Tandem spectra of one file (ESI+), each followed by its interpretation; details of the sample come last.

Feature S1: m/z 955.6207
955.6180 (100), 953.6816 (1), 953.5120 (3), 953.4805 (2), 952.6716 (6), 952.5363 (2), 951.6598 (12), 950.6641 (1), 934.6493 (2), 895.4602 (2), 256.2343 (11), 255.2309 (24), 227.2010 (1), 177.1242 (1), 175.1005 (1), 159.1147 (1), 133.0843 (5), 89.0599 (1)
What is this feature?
Ion formula C46H92NaO18+; adduct and structure open. This ion alone may not settle the call. tR 408 s.

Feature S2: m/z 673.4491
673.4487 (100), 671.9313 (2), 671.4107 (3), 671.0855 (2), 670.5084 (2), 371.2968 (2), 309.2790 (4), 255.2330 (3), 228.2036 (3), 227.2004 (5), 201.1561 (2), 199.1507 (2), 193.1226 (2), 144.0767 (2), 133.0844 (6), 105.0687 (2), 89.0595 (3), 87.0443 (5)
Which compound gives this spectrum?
Ion formula probably C36H65O11+. This scan alone may not settle the call. tR 403 s.

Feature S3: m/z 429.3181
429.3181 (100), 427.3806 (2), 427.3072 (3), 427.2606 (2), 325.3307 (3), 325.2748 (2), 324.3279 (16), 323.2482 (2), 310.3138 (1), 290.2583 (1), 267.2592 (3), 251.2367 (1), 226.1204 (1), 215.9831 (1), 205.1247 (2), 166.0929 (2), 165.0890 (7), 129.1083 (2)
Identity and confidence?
Ion formula probably C22H46NaO6+. This ion alone may not settle the call. tR 399 s.

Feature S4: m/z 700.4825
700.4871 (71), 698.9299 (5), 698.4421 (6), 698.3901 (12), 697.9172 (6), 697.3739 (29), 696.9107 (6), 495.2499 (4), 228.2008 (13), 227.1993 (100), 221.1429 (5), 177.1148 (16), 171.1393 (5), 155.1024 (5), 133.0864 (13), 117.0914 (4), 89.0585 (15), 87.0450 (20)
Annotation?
Tentatively CCCCCCCCCCCC(=O)OCCOCCOCCOCCOCCOCCOCCOCCOCCOCCOC(C)=O or a related isomer (C34H66O13, [M+NH4]+). This scan alone may not settle the call. Confidence 0.69. tR 405 s.
Chance of each structure for C34H66O13 [M+NH4]+: CCCCCCCCCCCC(=O)OCCOCCOCCOCCOCCOCCOCCOCCOCCOCCOC(C)=O 0.69; CCCCCCCCCCCC(=O)OCCOCCOCCOCCOCCOCCOCCOCCOCCOCCC(=O)OC 0.03; something else 0.28
Peak assignments: 133.0864 C6H13O3+; 177.1148 C11H15NO+•; 227.1993 C14H27O2+; 700.4871 C34H70NO13+ precursor

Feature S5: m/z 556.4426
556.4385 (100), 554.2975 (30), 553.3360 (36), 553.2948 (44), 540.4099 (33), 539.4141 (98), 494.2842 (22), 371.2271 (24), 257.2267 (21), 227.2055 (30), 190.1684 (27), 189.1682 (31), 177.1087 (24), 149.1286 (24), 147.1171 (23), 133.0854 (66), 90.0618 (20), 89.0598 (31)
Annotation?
Ion formula probably C28H62NO9+. tR 396 s.

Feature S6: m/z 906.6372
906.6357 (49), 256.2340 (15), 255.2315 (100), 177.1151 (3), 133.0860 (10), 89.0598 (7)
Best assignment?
[M+NH4]+ of C44H88O17; probably CCCCCCCCCCCCCC(=O)OCCOCCOCCOCCOCCOCCOCCOCCOCCOCCOCCOCCOCCOCCOCCO or a near isomer. Likely class: Fatty Acyls. Confidence 0.78. tR 408 s.
Chance of each structure for C44H88O17 [M+NH4]+: CCCCCCCCCCCCCC(=O)OCCOCCOCCOCCOCCOCCOCCOCCOCCOCCOCCOCCOCCOCCOCCO 0.78; something else 0.22
Peak assignments: 89.0598 C4H9O2+; 133.0860 C6H13O3+; 255.2315 C16H31O2+; 906.6357 C44H92NO17+ precursor

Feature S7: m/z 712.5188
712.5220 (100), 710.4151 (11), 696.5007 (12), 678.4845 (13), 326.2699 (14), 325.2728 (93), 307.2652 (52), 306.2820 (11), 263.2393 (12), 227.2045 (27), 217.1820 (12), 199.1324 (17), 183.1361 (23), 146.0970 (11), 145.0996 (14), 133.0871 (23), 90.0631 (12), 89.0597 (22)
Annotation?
Ion formula probably C36H74NO12+. This scan alone may not settle the call. tR 402 s.

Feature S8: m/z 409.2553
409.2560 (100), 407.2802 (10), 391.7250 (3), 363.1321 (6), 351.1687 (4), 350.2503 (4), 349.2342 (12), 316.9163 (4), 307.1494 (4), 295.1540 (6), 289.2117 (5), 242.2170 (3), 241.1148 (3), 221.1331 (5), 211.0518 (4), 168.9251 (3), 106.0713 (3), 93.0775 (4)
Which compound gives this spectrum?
Ion formula probably C21H38NaO6+. This scan alone may not settle the call. tR 401 s.

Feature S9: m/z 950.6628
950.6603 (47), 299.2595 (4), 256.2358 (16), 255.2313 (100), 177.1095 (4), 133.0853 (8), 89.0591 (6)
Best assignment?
[M+NH4]+ of C46H92O18; probably CCCCCCCCCCCCCC(=O)OCCOCCOCCOCCOCCOCCOCCOCCOCCOCCOCCOCCOCCOCCOCCOCCO or a near isomer. Likely class: Fatty Acyls. Confidence 0.73. tR 408 s.
Chance of each structure for C46H92O18 [M+NH4]+: CCCCCCCCCCCCCC(=O)OCCOCCOCCOCCOCCOCCOCCOCCOCCOCCOCCOCCOCCOCCOCCOCCO 0.73; something else 0.27
Peak assignments: 89.0591 C4H9O2+; 133.0853 C6H13O3+; 255.2313 C16H31O2+; 950.6603 C46H96NO18+ precursor

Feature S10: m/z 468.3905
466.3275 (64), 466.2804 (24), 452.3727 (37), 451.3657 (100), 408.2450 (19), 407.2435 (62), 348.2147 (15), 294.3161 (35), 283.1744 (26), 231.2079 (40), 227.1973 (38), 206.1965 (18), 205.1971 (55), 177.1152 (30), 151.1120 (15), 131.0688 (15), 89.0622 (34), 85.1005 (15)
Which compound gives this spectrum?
Ion formula probably C24H54NO7+. This scan alone may not settle the call. tR 398 s.

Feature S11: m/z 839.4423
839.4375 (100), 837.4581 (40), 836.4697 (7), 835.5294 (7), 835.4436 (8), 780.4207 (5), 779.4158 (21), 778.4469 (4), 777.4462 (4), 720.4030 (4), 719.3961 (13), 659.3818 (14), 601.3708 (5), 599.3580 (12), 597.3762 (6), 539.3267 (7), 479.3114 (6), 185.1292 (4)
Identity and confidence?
Ion formula probably C41H68NaO16+. This scan alone may not settle the call. tR 406 s.

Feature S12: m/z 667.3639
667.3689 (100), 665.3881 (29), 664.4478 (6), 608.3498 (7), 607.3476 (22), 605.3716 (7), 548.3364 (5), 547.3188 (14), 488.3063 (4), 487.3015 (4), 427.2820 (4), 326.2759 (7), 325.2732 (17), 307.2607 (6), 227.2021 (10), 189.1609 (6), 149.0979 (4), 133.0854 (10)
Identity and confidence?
Precursor loses C6H12O6 to 487.3015. Low-mass fragments fit 133.0854 C6H13O3+. tR 402 s.

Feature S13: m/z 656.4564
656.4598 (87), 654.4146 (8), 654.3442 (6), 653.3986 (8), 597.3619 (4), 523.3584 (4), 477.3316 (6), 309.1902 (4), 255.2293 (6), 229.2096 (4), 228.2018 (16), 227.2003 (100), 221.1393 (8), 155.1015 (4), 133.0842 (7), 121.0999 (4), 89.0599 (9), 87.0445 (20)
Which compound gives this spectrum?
Ion formula probably C32H66NO12+. This scan alone may not settle the call. Confidence 0.78. tR 407 s.
Peak assignments: 87.0445 C4H7O2+; 89.0599 C4H9O2+; 227.2003 C14H27O2+; 656.4598 C32H66NO12+ precursor

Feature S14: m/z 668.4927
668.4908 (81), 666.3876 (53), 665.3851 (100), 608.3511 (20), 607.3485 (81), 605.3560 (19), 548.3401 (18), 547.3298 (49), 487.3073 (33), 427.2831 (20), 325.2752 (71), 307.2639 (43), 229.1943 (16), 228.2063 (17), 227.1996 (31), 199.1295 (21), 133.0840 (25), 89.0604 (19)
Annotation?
Ion formula probably C34H70NO11+. The call may need more than this one scan. tR 404 s.

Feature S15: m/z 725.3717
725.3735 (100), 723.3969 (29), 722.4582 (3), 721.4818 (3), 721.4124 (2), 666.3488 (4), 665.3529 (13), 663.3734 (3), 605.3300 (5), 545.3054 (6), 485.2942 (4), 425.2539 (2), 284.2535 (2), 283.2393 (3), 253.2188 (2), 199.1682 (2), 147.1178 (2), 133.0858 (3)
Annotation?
Ion formula probably C35H58NaO14+. This scan alone may not settle the call. tR 397 s.

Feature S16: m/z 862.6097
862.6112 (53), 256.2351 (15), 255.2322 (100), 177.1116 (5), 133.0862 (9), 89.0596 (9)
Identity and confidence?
[M+NH4]+ of C42H84O16; probably CCCCCCCCCCCCCC(=O)OCCOCCOCCOCCOCCOCCOCCOCCOCCOCCOCCOCCOCCOCCO or a near isomer. Likely class: Fatty Acyls. Confidence 0.78. tR 410 s.
Chance of each structure for C42H84O16 [M+NH4]+: CCCCCCCCCCCCCC(=O)OCCOCCOCCOCCOCCOCCOCCOCCOCCOCCOCCOCCOCCOCCO 0.78; something else 0.22
Peak assignments: 89.0596 C4H9O2+; 133.0862 C6H13O3+; 177.1116 C8H17O4+; 255.2322 C16H31O2+; 862.6112 C42H88NO16+ precursor

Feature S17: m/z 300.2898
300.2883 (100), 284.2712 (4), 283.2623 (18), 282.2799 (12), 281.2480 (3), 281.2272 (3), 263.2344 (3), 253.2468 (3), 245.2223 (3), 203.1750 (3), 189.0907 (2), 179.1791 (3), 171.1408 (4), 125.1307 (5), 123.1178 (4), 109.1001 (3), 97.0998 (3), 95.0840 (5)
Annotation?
Ion formula C18H38NO2+; adduct and structure open. tR 405 s.

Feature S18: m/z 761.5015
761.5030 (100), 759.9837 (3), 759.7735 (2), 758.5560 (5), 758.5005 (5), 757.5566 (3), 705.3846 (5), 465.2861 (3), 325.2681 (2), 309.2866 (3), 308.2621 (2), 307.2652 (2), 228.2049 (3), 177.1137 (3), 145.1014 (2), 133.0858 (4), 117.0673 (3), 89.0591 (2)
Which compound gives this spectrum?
Ion formula probably C40H73O13+. This scan alone may not settle the call. tR 402 s.

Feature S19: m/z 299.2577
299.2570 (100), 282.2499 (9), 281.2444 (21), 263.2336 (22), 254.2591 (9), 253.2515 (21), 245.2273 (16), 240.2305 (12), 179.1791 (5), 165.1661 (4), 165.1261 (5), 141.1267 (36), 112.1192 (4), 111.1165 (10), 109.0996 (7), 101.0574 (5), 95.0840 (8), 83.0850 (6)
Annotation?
Ion formula C18H35O3+; adduct and structure open. This scan alone may not settle the call. tR 398 s.

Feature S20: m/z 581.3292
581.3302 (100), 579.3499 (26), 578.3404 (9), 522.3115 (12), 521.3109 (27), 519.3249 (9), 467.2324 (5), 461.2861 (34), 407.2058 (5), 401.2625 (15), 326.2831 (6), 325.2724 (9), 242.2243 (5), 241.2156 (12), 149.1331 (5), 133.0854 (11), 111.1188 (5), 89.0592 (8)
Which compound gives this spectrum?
Ion formula probably C31H49O10+. This scan alone may not settle the call. tR 398 s.

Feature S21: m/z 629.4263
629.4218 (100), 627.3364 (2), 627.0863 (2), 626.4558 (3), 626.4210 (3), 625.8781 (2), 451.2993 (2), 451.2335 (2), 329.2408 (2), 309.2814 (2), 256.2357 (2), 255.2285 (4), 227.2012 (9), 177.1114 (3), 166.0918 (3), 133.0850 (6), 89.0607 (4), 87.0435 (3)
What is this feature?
Ion formula probably C34H61O10+. tR 404 s.

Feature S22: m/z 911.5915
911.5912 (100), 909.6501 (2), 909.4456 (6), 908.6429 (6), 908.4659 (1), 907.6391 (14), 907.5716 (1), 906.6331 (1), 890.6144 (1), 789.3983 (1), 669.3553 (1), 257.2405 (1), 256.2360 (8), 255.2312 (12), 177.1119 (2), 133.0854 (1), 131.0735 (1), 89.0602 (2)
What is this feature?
Ion formula probably C44H88NaO17+. tR 407 s.

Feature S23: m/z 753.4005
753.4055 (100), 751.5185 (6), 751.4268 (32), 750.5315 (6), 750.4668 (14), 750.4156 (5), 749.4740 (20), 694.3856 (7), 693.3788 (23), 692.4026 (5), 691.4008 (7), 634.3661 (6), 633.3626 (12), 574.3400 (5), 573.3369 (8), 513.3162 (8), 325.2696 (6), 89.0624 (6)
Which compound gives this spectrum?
Precursor loses C2H4O2 to 693.3788, C6H12O6 to 573.3369. tR 405 s.

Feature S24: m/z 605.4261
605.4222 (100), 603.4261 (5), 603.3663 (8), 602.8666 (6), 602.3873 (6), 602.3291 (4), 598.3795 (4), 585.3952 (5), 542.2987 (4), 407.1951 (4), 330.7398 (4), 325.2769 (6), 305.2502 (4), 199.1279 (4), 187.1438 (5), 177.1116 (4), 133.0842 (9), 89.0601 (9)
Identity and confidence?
Ion formula probably C30H62NaO10+. This scan alone may not settle the call. tR 396 s.

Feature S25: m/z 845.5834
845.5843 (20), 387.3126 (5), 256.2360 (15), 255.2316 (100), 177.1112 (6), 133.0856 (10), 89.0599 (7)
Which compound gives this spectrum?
Tentatively CCCCCCCCCCCCCC(=O)OCCOCCOCCOCCOCCOCCOCCOCCOCCOCCOCCOCCOCCOCCO or a related isomer (C42H84O16, [M+H]+). Confidence 0.61. tR 409 s.
Chance of each structure for C42H84O16 [M+H]+: CCCCCCCCCCCCCC(=O)OCCOCCOCCOCCOCCOCCOCCOCCOCCOCCOCCOCCOCCOCCO 0.61; something else 0.39
Peak assignments: 89.0599 C4H9O2+; 133.0856 C6H13O3+; 177.1112 C8H17O4+; 255.2316 C16H31O2+; 845.5843 C42H85O16+ precursor

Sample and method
Organism: Homo sapiens
MS platform: maXis
Study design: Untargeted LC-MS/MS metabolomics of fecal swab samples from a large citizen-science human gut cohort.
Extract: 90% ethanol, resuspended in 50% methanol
Material: feces
Dataset: AmericanGut3K dataset
Accession: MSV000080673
